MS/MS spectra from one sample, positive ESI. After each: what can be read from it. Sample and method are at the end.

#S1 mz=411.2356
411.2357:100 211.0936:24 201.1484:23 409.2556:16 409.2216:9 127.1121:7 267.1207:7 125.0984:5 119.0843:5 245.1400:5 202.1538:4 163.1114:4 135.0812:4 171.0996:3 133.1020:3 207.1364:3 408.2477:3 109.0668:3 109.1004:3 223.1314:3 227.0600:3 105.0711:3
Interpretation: Best ion formula, uncertain: C20H36NaO7+. Eluted at 6.7 min.
Peaks:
  411.2357 = C20H36NaO7+ precursor
  267.1207 = C12H20NaO5+
  223.1314 = C11H20NaO3+
  211.0936 = C9H16NaO4+
  207.1364 = C11H20NaO2+
  201.1484 = C11H21O3+
  171.0996 = C7H16NaO3+
  163.1114 = C11H15O+
  135.0812 = C9H11O+
  133.1020 = C10H13+
  127.1121 = C8H15O+
  109.1004 = C8H13+

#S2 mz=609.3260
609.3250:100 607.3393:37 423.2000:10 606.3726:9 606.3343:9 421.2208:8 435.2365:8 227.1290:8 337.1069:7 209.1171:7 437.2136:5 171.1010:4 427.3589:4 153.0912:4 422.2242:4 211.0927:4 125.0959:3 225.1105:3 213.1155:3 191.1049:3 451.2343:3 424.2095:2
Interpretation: Fragments with one fitting formula: 153.0912 C9H13O2+. No formula scored well. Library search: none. Eluted at 6.6 min.

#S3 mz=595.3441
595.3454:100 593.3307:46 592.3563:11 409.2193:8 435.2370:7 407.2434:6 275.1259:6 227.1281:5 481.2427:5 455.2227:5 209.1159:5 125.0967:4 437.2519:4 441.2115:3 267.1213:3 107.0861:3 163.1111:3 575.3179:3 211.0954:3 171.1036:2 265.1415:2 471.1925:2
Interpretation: Fragments with one fitting formula: 107.0861 C8H11+. No formula scored well. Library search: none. Eluted at 6.8 min.

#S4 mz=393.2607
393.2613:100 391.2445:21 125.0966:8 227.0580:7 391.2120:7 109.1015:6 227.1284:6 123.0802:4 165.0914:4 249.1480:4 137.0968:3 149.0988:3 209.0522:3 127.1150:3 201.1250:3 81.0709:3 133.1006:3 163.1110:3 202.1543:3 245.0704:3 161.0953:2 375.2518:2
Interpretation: Fragments with one fitting formula: 165.0914 C10H13O2+, 123.0802 C8H11O+, 109.1015 C8H13+. No formula scored well. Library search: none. Eluted at 6.7 min.

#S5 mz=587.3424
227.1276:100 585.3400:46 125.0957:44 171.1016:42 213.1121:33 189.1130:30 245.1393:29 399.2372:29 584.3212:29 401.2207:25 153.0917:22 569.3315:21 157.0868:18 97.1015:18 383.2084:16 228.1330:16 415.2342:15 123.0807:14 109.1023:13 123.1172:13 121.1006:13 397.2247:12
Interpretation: Best ion formula, uncertain: C30H51O11+. This spectrum alone may not be enough to confirm it. Eluted at 6.6 min.
Peaks:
  569.3315 = C30H49O10+ (loss of H2O)
  415.2342 = C21H35O8+
  399.2372 = C21H35O7+
  245.1393 = C12H21O5+
  227.1276 = C12H19O4+
  213.1121 = C11H17O4+
  189.1130 = C9H17O4+
  171.1016 = C9H15O3+
  157.0868 = C8H13O3+
  153.0917 = C9H13O2+
  123.1172 = C9H15+
  123.0807 = C8H11O+
  121.1006 = C9H13+
  109.1023 = C8H13+
  97.1015 = C7H13+

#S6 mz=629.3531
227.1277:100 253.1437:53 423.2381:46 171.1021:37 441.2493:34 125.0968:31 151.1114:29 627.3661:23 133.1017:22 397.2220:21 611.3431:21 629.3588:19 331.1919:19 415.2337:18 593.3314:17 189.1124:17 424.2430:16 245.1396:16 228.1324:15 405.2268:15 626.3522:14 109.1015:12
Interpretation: Precursor loses H2O to 611.3431, 2 H2O to 593.3314. Fragments with one fitting formula: 171.1021 C9H15O3+, 133.1017 C10H13+, 109.1015 C8H13+. No formula scored well. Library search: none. Eluted at 6.7 min.

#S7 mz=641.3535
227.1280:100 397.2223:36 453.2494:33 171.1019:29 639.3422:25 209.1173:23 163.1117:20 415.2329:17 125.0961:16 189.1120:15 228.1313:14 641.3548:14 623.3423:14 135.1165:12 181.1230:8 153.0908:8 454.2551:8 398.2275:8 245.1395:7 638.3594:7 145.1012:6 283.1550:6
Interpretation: Precursor loses H2O to 623.3423. Fragments with one fitting formula: 171.1019 C9H15O3+, 163.1117 C11H15O+, 145.1012 C11H13+. No formula scored well. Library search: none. Eluted at 6.8 min.

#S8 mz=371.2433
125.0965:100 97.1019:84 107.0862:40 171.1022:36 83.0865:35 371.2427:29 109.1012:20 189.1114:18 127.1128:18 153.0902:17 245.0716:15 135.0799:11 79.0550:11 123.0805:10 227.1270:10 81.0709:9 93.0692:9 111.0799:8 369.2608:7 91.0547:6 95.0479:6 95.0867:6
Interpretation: C20H35O6+; most likely C20H34O6 as [M+H]+. No structure assigned. This scan alone may not settle the call. Eluted at 6.7 min.
Peaks:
  371.2427 = C20H35O6+ precursor
  171.1022 = C9H15O3+
  135.0799 = C9H11O+
  127.1128 = C8H15O+
  123.0805 = C8H11O+
  111.0799 = C7H11O+
  109.1012 = C8H13+
  107.0862 = C8H11+
  97.1019 = C7H13+
  93.0692 = C7H9+
  91.0547 = C7H7+
  83.0865 = C6H11+
  81.0709 = C6H9+
  79.0550 = C6H7+

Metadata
Source: Homo sapiens
Instrument: maXis
Preparation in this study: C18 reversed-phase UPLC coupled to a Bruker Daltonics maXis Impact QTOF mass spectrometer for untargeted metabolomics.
Method: C18 RP-UPLC, Bruker maXis Impact
Data set: ONR Fecal match - ONR Plasma match
MassIVE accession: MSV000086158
